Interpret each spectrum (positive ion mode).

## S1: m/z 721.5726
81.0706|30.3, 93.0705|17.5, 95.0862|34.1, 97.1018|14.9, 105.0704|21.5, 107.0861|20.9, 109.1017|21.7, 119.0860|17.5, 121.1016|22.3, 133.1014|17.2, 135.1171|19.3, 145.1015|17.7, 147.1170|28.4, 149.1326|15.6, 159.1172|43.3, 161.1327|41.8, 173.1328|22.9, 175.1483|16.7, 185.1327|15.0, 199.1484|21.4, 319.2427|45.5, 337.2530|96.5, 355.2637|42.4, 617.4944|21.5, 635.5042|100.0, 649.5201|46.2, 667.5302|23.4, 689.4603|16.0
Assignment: Small ions: 173.1328 C13H17+, 161.1327 C12H17+, 159.1172 C12H15+, 147.1170 C11H15+, 121.1016 C9H13+, 109.1017 C8H13+, 95.0862 C7H11+, 81.0706 C6H9+. Candidate ion formulas, none certain: C40H82O8P+ (score 0.22, explains 100%). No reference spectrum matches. tR 628 s.

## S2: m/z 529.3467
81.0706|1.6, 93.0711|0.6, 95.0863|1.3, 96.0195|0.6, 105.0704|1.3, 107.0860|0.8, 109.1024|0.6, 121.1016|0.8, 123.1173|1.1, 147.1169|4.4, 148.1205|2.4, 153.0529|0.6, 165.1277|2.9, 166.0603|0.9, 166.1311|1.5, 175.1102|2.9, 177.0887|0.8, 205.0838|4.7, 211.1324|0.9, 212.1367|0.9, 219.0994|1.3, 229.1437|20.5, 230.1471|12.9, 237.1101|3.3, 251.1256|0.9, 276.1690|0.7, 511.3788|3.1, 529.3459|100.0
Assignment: Small ions: 147.1169 C11H15+, 123.1173 C9H15+, 105.0704 C8H9+, 95.0863 C7H11+, 81.0706 C6H9+. Formula: undetermined. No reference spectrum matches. tR 633 s.

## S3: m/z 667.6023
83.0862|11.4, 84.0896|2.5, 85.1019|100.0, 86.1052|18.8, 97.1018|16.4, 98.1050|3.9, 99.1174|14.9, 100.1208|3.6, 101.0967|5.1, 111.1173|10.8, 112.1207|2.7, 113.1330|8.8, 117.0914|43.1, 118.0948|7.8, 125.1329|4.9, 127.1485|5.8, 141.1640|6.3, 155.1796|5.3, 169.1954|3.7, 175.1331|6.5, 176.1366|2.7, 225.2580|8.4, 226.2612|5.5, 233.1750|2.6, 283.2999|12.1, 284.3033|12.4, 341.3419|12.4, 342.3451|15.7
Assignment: Candidate ion formulas, none certain: C45H79O3+ (score 0.64, explains 77%). Top candidate: [M+H]+ of C45H78O3. Assuming C45H79O3+: fragments: 117.0914 C6H13O2+, 85.1019 C6H13+. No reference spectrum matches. tR 740 s.

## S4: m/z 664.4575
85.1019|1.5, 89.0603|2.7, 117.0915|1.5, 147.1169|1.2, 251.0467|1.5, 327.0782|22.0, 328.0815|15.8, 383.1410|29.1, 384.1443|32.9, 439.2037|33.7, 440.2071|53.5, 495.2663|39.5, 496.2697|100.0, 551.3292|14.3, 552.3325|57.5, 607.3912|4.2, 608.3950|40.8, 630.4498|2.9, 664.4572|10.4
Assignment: Precursor loses C4H8 to 608.3950. Best ion formula, uncertain: C42H64O4P+. The selected precursor is its M+1 isotope peak. tR 762 s.

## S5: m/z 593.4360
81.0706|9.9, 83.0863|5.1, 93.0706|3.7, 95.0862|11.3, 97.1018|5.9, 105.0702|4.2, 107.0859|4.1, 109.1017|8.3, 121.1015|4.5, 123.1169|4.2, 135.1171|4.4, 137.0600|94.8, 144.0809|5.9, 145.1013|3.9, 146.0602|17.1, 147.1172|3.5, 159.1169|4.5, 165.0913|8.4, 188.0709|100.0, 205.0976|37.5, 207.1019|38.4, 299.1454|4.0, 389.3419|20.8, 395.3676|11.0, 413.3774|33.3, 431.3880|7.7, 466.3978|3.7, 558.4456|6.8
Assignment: Small ions: 144.0809 C10H10N+, 109.1017 C8H13+, 97.1018 C7H13+, 95.0862 C7H11+, 83.0863 C6H11+, 81.0706 C6H9+. Formula: undetermined. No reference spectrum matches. tR 627 s.

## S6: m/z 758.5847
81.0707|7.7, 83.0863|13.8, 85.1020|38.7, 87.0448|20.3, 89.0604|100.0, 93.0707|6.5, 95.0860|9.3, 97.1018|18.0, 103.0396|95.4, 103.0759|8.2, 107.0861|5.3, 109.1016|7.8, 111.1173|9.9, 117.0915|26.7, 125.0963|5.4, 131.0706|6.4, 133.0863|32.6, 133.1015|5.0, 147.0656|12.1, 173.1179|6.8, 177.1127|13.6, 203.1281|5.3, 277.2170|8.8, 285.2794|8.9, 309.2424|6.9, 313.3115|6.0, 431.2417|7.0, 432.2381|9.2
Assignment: Small ions: 133.0863 C6H13O3+, 117.0915 C6H13O2+, 103.0396 C4H7O3+, 97.1018 C7H13+, 89.0604 C4H9O2+, 87.0448 C4H7O2+, 85.1020 C6H13+, 83.0863 C6H11+. Possible markers: 133.0863 (polyethylene glycol unit), 89.0604 (polyethylene glycol unit). Formula: undetermined. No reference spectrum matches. tR 636 s.

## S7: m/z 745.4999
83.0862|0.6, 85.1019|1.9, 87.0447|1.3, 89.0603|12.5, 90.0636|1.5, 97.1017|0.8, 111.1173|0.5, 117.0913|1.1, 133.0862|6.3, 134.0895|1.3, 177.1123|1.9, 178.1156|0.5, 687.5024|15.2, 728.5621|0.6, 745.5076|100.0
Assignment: Small ions: 133.0862 C6H13O3+, 117.0913 C6H13O2+, 97.1017 C7H13+, 89.0603 C4H9O2+, 87.0447 C4H7O2+, 85.1019 C6H13+. Possible markers: 133.0862 (polyethylene glycol unit), 89.0603 (polyethylene glycol unit). Candidate ion formulas, none certain: C38H75NaO10P+ (score 0.48, explains 82%); C40H74O10P+ (score 0.20, explains 82%). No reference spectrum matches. tR 637 s.

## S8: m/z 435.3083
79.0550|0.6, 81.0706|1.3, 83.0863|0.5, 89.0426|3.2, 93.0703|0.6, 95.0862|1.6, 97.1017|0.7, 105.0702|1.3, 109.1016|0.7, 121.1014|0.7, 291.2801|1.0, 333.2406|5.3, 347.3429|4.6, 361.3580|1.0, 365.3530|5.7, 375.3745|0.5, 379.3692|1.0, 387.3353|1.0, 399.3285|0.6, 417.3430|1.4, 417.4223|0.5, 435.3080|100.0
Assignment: Small ions: 121.1014 C9H13+, 109.1016 C8H13+, 105.0702 C8H9+, 97.1017 C7H13+, 95.0862 C7H11+, 93.0703 C7H9+, 81.0706 C6H9+, 79.0550 C6H7+. Formula: undetermined. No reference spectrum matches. tR 628 s.

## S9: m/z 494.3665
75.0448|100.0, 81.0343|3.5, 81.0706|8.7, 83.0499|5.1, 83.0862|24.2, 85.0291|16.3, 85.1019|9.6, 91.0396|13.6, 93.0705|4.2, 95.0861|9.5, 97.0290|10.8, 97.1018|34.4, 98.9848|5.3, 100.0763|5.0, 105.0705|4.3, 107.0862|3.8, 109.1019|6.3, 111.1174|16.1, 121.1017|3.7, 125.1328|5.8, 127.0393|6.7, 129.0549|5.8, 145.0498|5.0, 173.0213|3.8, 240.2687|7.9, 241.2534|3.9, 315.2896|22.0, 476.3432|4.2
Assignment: Small ions: 111.1174 C8H15+, 97.1018 C7H13+, 97.0290 C5H5O2+, 91.0396 C3H7O3+, 85.1019 C6H13+, 85.0291 C4H5O2+, 83.0862 C6H11+, 75.0448 C3H7O2+. Candidate ion formulas, none certain: C29H52NO3S+ (score 0.82, explains 94%). Top candidate: [M+H]+ of C29H51NO3S. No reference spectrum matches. tR 590 s.

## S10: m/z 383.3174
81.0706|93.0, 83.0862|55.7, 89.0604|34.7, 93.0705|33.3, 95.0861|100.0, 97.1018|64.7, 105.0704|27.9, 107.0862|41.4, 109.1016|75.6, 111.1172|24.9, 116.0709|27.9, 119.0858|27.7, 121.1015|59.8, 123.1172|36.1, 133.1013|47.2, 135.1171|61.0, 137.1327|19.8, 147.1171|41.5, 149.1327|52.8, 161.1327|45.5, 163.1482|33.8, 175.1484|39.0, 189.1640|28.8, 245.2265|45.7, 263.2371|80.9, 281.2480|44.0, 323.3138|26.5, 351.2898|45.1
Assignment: Small ions: 149.1327 C11H17+, 135.1171 C10H15+, 121.1015 C9H13+, 109.1016 C8H13+, 97.1018 C7H13+, 95.0861 C7H11+, 83.0862 C6H11+, 81.0706 C6H9+. Formula: undetermined. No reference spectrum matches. tR 612 s.

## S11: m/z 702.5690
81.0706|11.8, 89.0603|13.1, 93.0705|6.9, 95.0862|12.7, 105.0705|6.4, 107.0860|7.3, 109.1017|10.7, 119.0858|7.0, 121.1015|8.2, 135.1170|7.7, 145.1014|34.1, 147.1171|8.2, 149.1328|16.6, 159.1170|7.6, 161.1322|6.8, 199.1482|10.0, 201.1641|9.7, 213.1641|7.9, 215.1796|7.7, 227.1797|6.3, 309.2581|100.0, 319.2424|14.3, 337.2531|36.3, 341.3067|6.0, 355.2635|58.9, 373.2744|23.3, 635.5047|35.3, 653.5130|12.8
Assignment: Small ions: 149.1328 C11H17+, 147.1171 C11H15+, 145.1014 C11H13+, 121.1015 C9H13+, 109.1017 C8H13+, 95.0862 C7H11+, 89.0603 C4H9O2+, 81.0706 C6H9+. Candidate ion formulas, none certain: C43H76NO6+ (score 0.65, explains 100%). Top candidate: [M+NH4]+ of C43H72O6. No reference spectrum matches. tR 685 s.

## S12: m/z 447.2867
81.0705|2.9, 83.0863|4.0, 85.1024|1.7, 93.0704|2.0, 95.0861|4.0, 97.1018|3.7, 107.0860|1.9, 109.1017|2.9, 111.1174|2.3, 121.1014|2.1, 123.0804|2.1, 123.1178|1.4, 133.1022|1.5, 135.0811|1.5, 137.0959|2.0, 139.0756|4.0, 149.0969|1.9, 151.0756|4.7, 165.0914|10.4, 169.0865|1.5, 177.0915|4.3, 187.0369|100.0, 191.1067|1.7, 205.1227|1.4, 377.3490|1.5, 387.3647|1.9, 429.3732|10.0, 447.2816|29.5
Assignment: Candidate ion formulas, none certain: C23H44O6P+ (score 0.27, explains 87%). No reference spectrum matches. tR 648 s.

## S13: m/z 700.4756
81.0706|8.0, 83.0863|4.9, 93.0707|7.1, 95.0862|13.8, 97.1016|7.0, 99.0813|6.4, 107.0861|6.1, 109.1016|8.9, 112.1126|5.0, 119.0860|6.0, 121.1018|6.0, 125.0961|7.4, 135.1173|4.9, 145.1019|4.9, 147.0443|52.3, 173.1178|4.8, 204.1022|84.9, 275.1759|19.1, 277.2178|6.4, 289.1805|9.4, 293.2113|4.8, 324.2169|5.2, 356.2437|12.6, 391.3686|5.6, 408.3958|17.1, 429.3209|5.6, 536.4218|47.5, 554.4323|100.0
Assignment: Small ions: 121.1018 C9H13+, 109.1016 C8H13+, 107.0861 C8H11+, 99.0813 C6H11O+, 97.1016 C7H13+, 95.0862 C7H11+, 93.0707 C7H9+, 81.0706 C6H9+. Formula: undetermined. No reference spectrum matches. tR 584 s.

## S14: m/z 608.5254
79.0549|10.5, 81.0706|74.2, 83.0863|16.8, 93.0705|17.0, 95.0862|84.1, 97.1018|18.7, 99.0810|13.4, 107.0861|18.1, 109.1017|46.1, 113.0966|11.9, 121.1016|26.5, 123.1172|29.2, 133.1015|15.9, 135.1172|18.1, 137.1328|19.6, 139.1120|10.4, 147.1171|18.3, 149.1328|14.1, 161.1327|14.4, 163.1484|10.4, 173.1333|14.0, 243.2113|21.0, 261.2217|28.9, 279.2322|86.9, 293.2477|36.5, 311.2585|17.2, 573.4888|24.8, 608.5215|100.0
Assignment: Precursor loses H2O + NH3 to 573.4888. Candidate ion formulas, none certain: C37H70NO5+ (score 0.89, explains 100%). Assuming C37H70NO5+: fragments: 279.2322 C18H31O2+, 109.1017 C8H13+, 95.0862 C7H11+, 81.0706 C6H9+. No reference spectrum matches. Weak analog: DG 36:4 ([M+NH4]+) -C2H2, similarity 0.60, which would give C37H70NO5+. tR 697 s.

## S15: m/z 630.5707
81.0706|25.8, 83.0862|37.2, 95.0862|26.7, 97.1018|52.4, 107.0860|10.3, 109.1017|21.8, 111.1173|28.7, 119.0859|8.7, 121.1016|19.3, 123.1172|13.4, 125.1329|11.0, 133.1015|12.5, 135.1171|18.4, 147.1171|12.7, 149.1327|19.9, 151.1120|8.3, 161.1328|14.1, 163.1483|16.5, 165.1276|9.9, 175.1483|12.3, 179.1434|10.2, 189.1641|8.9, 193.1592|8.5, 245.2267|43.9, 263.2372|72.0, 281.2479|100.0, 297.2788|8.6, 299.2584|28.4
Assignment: Small ions: 149.1327 C11H17+, 121.1016 C9H13+, 111.1173 C8H15+, 109.1017 C8H13+, 97.1018 C7H13+, 95.0862 C7H11+, 83.0862 C6H11+, 81.0706 C6H9+. Formula: undetermined. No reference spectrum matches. tR 680 s.

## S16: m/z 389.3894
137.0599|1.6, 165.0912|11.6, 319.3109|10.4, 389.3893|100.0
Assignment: Best ion formula, uncertain: C26H49N2+. This ion alone may not settle the call. tR 619 s.

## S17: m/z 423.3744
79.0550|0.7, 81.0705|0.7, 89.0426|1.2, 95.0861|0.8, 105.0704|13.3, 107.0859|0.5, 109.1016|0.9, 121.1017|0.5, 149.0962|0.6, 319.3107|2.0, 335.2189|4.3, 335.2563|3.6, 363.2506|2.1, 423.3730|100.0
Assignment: Small ions: 109.1016 C8H13+, 105.0704 C8H9+, 95.0861 C7H11+, 81.0705 C6H9+, 79.0550 C6H7+. Formula: undetermined. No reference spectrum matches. tR 610 s.

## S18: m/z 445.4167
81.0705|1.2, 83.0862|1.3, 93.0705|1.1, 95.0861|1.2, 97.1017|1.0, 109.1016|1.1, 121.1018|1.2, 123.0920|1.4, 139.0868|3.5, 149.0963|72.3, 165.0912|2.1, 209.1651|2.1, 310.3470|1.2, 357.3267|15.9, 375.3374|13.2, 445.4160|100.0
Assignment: Small ions: 149.0963 C10H13O+. Candidate ion formulas, none certain: C29H53N2O+ (score 0.75, explains 95%). Top candidate: [M+H]+ of C29H52N2O. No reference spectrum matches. tR 622 s.

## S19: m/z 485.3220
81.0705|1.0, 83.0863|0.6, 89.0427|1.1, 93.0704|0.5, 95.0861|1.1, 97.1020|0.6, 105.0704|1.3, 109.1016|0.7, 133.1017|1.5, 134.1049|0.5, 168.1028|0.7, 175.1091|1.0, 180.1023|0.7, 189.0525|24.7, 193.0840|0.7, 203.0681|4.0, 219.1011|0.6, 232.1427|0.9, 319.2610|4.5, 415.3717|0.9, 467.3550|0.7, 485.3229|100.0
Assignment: Small ions: 133.1017 C10H13+, 105.0704 C8H9+. Formula: undetermined. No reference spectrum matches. tR 637 s.

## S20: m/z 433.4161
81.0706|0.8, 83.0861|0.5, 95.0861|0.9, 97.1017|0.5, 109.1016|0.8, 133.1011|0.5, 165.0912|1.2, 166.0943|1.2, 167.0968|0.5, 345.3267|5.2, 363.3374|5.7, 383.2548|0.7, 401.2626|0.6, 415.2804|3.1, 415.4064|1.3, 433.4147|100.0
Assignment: Precursor loses H2O to 415.4064. Best ion formula, uncertain: C28H53N2O+. tR 604 s.

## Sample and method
Sample origin: Mus musculus
Acquired on: Q Exactive
Study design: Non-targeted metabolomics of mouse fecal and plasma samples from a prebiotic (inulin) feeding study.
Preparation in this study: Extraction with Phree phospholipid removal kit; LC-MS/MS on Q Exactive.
Extract: Phree phospholipid removal kit
Material: feces
Treatment: inulin prebiotic
Title: Plasma and Fecal Samples
